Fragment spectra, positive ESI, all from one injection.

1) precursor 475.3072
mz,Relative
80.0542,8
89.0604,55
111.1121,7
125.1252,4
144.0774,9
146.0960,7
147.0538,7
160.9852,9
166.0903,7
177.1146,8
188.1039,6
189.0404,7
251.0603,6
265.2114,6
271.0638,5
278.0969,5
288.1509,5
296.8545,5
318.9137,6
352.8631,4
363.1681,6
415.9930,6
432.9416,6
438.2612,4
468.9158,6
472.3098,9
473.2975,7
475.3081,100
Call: By mass alone: 146.0960 C10H12N+, 89.0604 C4H9O2+. Formula: undetermined. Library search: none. RT 354 s.

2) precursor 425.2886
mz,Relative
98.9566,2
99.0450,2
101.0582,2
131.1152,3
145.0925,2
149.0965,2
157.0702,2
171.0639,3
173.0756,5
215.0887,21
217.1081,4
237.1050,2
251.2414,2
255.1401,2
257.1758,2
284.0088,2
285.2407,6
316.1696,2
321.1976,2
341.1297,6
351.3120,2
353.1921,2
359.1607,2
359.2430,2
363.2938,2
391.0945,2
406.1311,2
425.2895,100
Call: By mass alone: 149.0965 C10H13O+, 99.0450 C5H7O2+. Formula: undetermined. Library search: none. RT 245 s.

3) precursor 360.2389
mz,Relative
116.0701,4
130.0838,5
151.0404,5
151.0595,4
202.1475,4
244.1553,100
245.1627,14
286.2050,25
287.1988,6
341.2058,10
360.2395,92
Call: Tentative formulas, best first: C18H34NO6+ (score 0.42, explains 52%). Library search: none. RT 193 s.

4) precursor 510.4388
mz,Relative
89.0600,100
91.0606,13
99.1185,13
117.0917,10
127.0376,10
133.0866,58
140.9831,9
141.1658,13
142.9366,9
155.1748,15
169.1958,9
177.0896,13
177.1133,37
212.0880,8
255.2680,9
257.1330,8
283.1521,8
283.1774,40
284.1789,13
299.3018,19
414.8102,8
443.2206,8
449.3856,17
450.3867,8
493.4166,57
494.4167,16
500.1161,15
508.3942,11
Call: Best ion formula, uncertain: C27H60NO7+. This scan alone may not settle the call. RT 412 s.
